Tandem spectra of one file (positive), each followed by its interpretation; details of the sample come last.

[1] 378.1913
183.115,7
185.061,8
193.048,6 <C10H9O4+ (C10H19NO2 lost)>
197.134,10
199.145,9
209.131,6 <C16H17+ (C4H11NO6 lost)>
227.145,7
237.126,20 <C17H17O+ (C3H11NO5 lost)>
241.120,7 <C16H17O2+ (C4H11NO4 lost)>
255.139,48 <C17H19O2+ (C3H9NO4 lost)>
259.129,6
265.120,5 <C18H17O2+ (C2H11NO4 lost)>
269.153,15 <C18H21O2+ (C2H7NO4 lost)>
269.211,22
271.131,7 <C17H19O3+ (C3H9NO3 lost)>
273.148,15 <C17H21O3+ (C3H7NO3 lost)>
277.138,8
283.133,71 <C18H19O3+ (C2H9NO3 lost)>
285.086,6
285.110,7 <C17H17O4+ (C3H11NO2 lost)>
285.150,21
301.142,37 <C18H21O4+ (C2H7NO2 lost)>
303.158,8 <C18H23O4+ (C2H5NO2 lost)>
304.159,6
307.083,6
311.128,9 <C19H19O4+ (CH9NO2 lost)>
315.157,13 <C19H23O4+ (CH5NO2 lost)>
321.200,7
325.236,50
329.141,25
331.152,9 <C19H23O5+ (CH5NO lost)>
343.247,100
358.162,18
361.162,22 <C20H25O6+ (NH3 lost)>
374.058,5
378.191,56 <C20H28NO6+ (precursor)>
Result: C20H28NO6+; most likely C20H24O6 as [M+NH4]+. No structure assigned. Retention time: 2.1 min.

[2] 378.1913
69.068,20
79.053,14
83.085,27 <C6H11+>
95.083,16
109.063,14
109.100,19 <C8H13+>
169.100,21 <C13H13+>
185.132,42 <C14H17+ (C6H11NO6 lost)>
195.079,14 <C14H11O+ (C6H17NO5 lost)>
197.132,31 <C15H17+ (C5H11NO6 lost)>
205.194,25 <C15H25+ (C5H3NO6 lost)>
209.097,14
209.131,22 <C16H17+ (C4H11NO6 lost)>
211.110,19
211.149,26 <C16H19+ (C4H9NO6 lost)>
215.177,20 <C16H23+ (C4H5NO6 lost)>
223.111,15
223.206,15
227.123,17
229.083,15
237.127,100 <C17H17O+ (C3H11NO5 lost)>
239.104,16
239.143,20 <C17H19O+ (C3H9NO5 lost)>
241.120,15 <C16H17O2+ (C4H11NO4 lost)>
242.125,15
253.116,16
255.138,61 <C17H19O2+ (C3H9NO4 lost)>
257.152,23 <C17H21O2+ (C3H7NO4 lost)>
269.153,16 <C18H21O2+ (C2H7NO4 lost)>
269.208,36
271.132,26 <C17H19O3+ (C3H9NO3 lost)>
272.133,17
277.139,16
283.132,77 <C18H19O3+ (C2H9NO3 lost)>
325.236,64
343.248,55
Result: Ion formula probably C20H28NO6+. Retention time: 2.1 min.

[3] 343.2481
43.017,10 <C2H3O+>
55.053,17 <C4H7+>
57.033,39 <C3H5O+>
57.070,23 <C4H9+>
69.069,100 <C5H9+>
71.086,19 <C5H11+>
81.070,29 <C6H9+>
83.086,70 <C6H11+>
85.101,35 <C6H13+>
88.075,10
93.070,34 <C7H9+>
95.085,49 <C7H11+>
97.065,22 <C6H9O+>
97.100,36
107.086,18 <C8H11+>
109.101,36 <C8H13+>
111.080,13 <C7H11O+>
111.117,20 <C8H15+>
121.101,35 <C9H13+>
123.116,34 <C9H15+>
125.096,17 <C8H13O+>
133.101,26 <C10H13+>
135.117,36 <C10H15+>
139.111,33 <C9H15O+>
149.132,12 <C11H17+ (C8H18O5 lost)>
151.110,11
153.127,17 <C10H17O+ (C9H18O4 lost)>
193.050,27
205.194,16 <C15H25+ (C4H10O5 lost)>
215.177,9
223.206,40 <C15H27O+ (C4H8O4 lost)>
229.047,10
269.211,41 <C16H29O3+ (C3H6O2 lost)>
283.264,10
325.238,9 <C19H33O4+ (H2O lost)>
343.247,14 <C19H35O5+ (precursor)>
Result: C19H35O5+; most likely C19H34O5 as [M+H]+. No structure assigned. Retention time: 2.1 min.

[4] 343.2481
41.038,18 <C3H5+>
43.018,15 <C2H3O+>
43.054,74 <C3H7+>
55.018,6 <C3H3O+>
55.054,100 <C4H7+>
56.049,7
57.033,22 <C3H5O+>
57.070,75 <C4H9+>
58.073,9
67.054,40 <C5H7+>
69.032,10 <C4H5O+>
69.070,82 <C5H9+>
71.086,13 <C5H11+>
79.055,8 <C6H7+>
81.070,33 <C6H9+>
83.049,15 <C5H7O+>
83.085,36 <C6H11+>
85.101,8 <C6H13+>
88.073,6
91.053,13 <C7H7+>
93.071,31 <C7H9+>
95.085,24 <C7H11+>
97.064,28 <C6H9O+>
97.100,16 <C7H13+>
98.975,6
107.086,23 <C8H11+>
109.101,12 <C8H13+>
111.079,6
115.057,7
121.096,8
139.111,6 <C9H15O+>
144.078,7
162.031,6
178.026,8
193.048,14
285.112,7
Result: C19H35O5+; most likely C19H34O5 as [M+H]+. No structure assigned. A better scan would help confirm this. Retention time: 2.1 min.

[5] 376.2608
41.038,4 <C3H5+>
57.070,100 <C4H9+ from *C(C)(C)C>
125.071,9 <C6H9N2O+>
126.055,6 <C6H8NO2+>
191.118,5 <C11H15N2O+ (C10H19NO2 lost)>
208.145,6 <C11H18N3O+ (C10H16O2 lost)>
209.128,11 <C11H17N2O2+ (C10H17NO lost)>
218.129,8 <C12H16N3O+ (C9H18O2 lost)>
275.176,11 <C16H23N2O2+ from *c1cc(NC(=O)C(C)(C)C)cc(NC(=O)C(C)(C)C)c1>
292.202,5 <C16H26N3O2+ from *Nc1cc(NC(=O)C(C)(C)C)cc(NC(=O)C(C)(C)C)c1>
302.187,5 <C17H24N3O2+ (C4H10O lost)>
Result: Likely CC(C)(C)C(=O)Nc1cc(NC(=O)C(C)(C)C)cc(NC(=O)C(C)(C)C)c1 (C21H33N3O3, [M+H]+). Likely class: Benzene and substituted derivatives. Retention time: 2.2 min.
Structure candidates for C21H33N3O3 [M+H]+, most likely first: CC(C)(C)C(=O)Nc1cc(NC(=O)C(C)(C)C)cc(NC(=O)C(C)(C)C)c1 74%; not listed 26%

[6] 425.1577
189.089,3
321.147,16
353.171,3 <C20H26NaO4+ (C2O3 lost)>
381.167,63 <C21H26NaO5+ (CO2 lost)>
382.173,4
425.157,100 <C22H26NaO7+ (precursor)>
Result: Ion formula probably C22H26NaO7+. A better scan would help confirm this. Retention time: 2.3 min.

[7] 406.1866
183.116,4
197.132,9 <C15H17+>
209.095,5 <C15H13O+ (C6H15NO6 lost)>
211.111,4 <C15H15O+ (C6H13NO6 lost)>
223.111,6 <C16H15O+ (C5H13NO6 lost)>
225.127,11 <C16H17O+ (C5H11NO6 lost)>
241.121,8 <C16H17O2+ (C5H11NO5 lost)>
251.107,9
253.121,3
255.137,8 <C17H19O2+ (C4H9NO5 lost)>
257.153,6 <C17H21O2+ (C4H7NO5 lost)>
269.117,33 <C17H17O3+ (C4H11NO4 lost)>
283.133,45 <C18H19O3+ (C3H9NO4 lost)>
285.148,5 <C18H21O3+ (C3H7NO4 lost)>
297.112,13 <C18H17O4+ (C3H11NO3 lost)>
301.143,10 <C18H21O4+ (C3H7NO3 lost)>
303.122,4
311.127,18 <C19H19O4+ (C2H9NO3 lost)>
315.122,8 <C18H19O5+ (C3H9NO2 lost)>
315.157,3
329.138,48 <C19H21O5+ (C2H7NO2 lost)>
343.154,8 <C20H23O5+ (CH5NO2 lost)>
357.133,100 <C20H21O6+ (CH7NO lost)>
361.164,26 <C20H25O6+ (CH3NO lost)>
371.149,4 <C21H23O6+ (H2O + NH3 lost)>
389.159,28 <C21H25O7+ (NH3 lost)>
406.186,31 <C21H28NO7+ (precursor)>
Result: Ion formula probably C21H28NO7+. Retention time: 2.3 min.
Structure candidates for C21H24O7 [M+NH4]+, most likely first: Basiliolide B, C=CC1(C)CCC2C(C)(C(=O)OC)C3C=C4C=C(OC)OC(=O)C1C42OC3=O 29%; COC(=O)C1C2C3(CCC(OC(C)=O)C2(C)C(=O)O3)C2=CCC3CC21CC3=O 13%; not listed 58%

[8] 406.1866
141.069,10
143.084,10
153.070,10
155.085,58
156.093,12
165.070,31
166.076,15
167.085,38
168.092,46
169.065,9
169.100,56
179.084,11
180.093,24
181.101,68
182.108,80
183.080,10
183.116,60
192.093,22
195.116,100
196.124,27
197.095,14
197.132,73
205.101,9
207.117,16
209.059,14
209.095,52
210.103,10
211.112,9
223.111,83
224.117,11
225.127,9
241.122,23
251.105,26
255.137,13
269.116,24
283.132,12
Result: Likely calcium adduct ion: CaC17H34O8+. Retention time: 2.3 min.

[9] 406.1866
183.115,4 <C14H15+>
197.132,7 <C15H17+>
209.096,5 <C15H13O+ (C6H15NO6 lost)>
211.110,4 <C15H15O+ (C6H13NO6 lost)>
223.112,3
225.127,10 <C16H17O+ (C5H11NO6 lost)>
227.107,5 <C15H15O2+ (C6H13NO5 lost)>
241.123,8 <C16H17O2+ (C5H11NO5 lost)>
251.106,9
253.121,4
255.101,4 <C16H15O3+ (C5H13NO4 lost)>
255.138,9 <C17H19O2+ (C4H9NO5 lost)>
257.153,5 <C17H21O2+ (C4H7NO5 lost)>
269.117,36 <C17H17O3+ (C4H11NO4 lost)>
283.132,41 <C18H19O3+ (C3H9NO4 lost)>
285.147,5 <C18H21O3+ (C3H7NO4 lost)>
297.112,8 <C18H17O4+ (C3H11NO3 lost)>
301.144,6 <C18H21O4+ (C3H7NO3 lost)>
311.127,23 <C19H19O4+ (C2H9NO3 lost)>
315.122,15 <C18H19O5+ (C3H9NO2 lost)>
315.156,5 <C19H23O4+ (C2H5NO3 lost)>
329.138,50 <C19H21O5+ (C2H7NO2 lost)>
343.155,10 <C20H23O5+ (CH5NO2 lost)>
357.134,100 <C20H21O6+ (CH7NO lost)>
358.137,5
361.164,31 <C20H25O6+ (CH3NO lost)>
389.159,27 <C21H25O7+ (NH3 lost)>
406.186,31 <C21H28NO7+ (precursor)>
Result: Ion formula probably C21H28NO7+. Retention time: 2.4 min.
Structure candidates for C21H24O7 [M+NH4]+, most likely first: Basiliolide B, C=CC1(C)CCC2C(C)(C(=O)OC)C3C=C4C=C(OC)OC(=O)C1C42OC3=O 29%; COC(=O)C1C2C3(CCC(OC(C)=O)C2(C)C(=O)O3)C2=CCC3CC21CC3=O 13%; not listed 58%

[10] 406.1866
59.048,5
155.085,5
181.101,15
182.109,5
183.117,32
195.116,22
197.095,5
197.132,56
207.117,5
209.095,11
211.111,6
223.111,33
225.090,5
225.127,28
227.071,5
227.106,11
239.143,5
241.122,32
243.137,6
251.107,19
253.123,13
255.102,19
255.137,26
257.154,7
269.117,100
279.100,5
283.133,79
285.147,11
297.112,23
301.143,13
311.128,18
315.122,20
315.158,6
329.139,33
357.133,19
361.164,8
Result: Likely calcium adduct ion: CaC17H34O8+. Retention time: 2.4 min.

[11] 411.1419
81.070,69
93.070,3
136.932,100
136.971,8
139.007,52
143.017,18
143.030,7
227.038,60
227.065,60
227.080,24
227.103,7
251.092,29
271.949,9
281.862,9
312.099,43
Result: Ion formula probably C21H24NaO7+. A better scan would help confirm this. Some main peaks are unassigned, so the spectrum may be mixed. Retention time: 2.4 min.

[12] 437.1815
43.018,22 <C2H3O+>
55.054,100 <C4H7+>
83.049,44 <C5H7O+>
93.070,4 <C7H9+>
119.085,3
128.062,8
135.079,4
142.078,3
143.085,6 <C11H11+>
145.063,4
146.073,17 <C10H10O+•>
147.080,32 <C10H11O+>
153.069,4 <C12H9+>
161.096,22 <C11H13O+>
167.084,3
171.080,8 <C12H11O+>
174.067,5
189.090,8 <C12H13O2+>
199.077,3
233.081,5 <C13H13O4+>
Result: Ion formula probably C22H29O9+. Retention time: 2.4 min.

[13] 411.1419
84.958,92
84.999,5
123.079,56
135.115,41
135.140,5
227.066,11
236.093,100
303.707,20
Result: Ion formula probably C21H24NaO7+. A better scan would help confirm this. Some main peaks are unassigned, so the spectrum may be mixed. Retention time: 2.4 min.

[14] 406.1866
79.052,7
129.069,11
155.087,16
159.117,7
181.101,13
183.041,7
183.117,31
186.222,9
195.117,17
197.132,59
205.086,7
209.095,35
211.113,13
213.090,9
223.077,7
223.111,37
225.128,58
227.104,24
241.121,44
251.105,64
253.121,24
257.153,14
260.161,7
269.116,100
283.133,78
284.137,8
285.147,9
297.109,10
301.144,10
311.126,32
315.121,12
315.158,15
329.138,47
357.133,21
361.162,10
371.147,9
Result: Likely calcium adduct ion: CaC17H34O8+. Retention time: 2.4 min.

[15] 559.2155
43.017,66 <C2H3O+>
55.054,83 <C4H7+>
81.070,18 <C6H9+>
83.049,94 <C5H7O+>
93.069,20 <C7H9+>
105.069,30 <C8H9+>
107.010,27 <C4H4NaO2+>
119.084,17 <C9H11+>
121.101,22 <C9H13+>
146.071,22 <C10H10O+•>
147.080,37 <C10H11O+>
157.103,15
160.087,18 <C11H12O+•>
161.097,39 <C11H13O+>
162.065,15
163.073,20 <C8H12NaO2+>
167.086,17 <C13H11+>
171.077,23 <C10H12NaO+>
171.117,25 <C13H15+>
173.095,18 <C12H13O+>
185.010,22
189.090,74 <C12H13O2+>
199.028,22
213.091,100 <C14H13O2+>
215.019,22 <C8H7O7+>
215.106,52 <C14H15O2+>
231.100,27
233.079,40
277.106,42 <C15H17O5+>
292.106,23 <C17H17NaO3+•>
317.177,16
323.196,21 <C20H28NaO2+>
330.138,22
333.131,19
353.134,22 <C19H22NaO5+>
355.148,15
Result: C27H36NaO11+; most likely C27H36O11 as [M+Na]+. No structure assigned. A better scan would help confirm this. Retention time: 2.4 min.

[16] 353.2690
43.053,16 <C3H7+>
55.054,36 <C4H7+>
57.034,19 <C3H5O+>
57.069,6 <C4H9+>
59.050,4
67.054,100 <C5H7+>
67.086,3
69.057,4
69.070,13 <C5H9+>
71.049,4
77.038,16 <C6H5+>
79.054,56 <C6H7+>
81.070,69 <C6H9+>
83.085,4 <C6H11+>
91.054,43 <C7H7+>
93.070,77 <C7H9+>
95.085,48 <C7H11+>
104.108,4
105.070,31 <C8H9+>
107.086,50 <C8H11+>
109.063,3
109.101,25 <C8H13+>
111.080,5 <C7H11O+>
117.068,5
119.085,14 <C9H11+>
121.101,20 <C9H13+>
131.085,27 <C10H11+>
132.092,5
133.101,7 <C10H13+>
135.115,17 <C10H15+>
142.073,3
145.100,7 <C11H13+>
159.115,4
161.130,4
171.118,4
173.133,3
Result: Probably MG 18:3, C21H36O4, as [M+H]+. Retention time: 2.4 min.

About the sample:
Sample origin: Thapsia garganica
Preparation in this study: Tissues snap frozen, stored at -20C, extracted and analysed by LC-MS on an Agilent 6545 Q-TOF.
Title: Thapsia Chemical Defense
MassIVE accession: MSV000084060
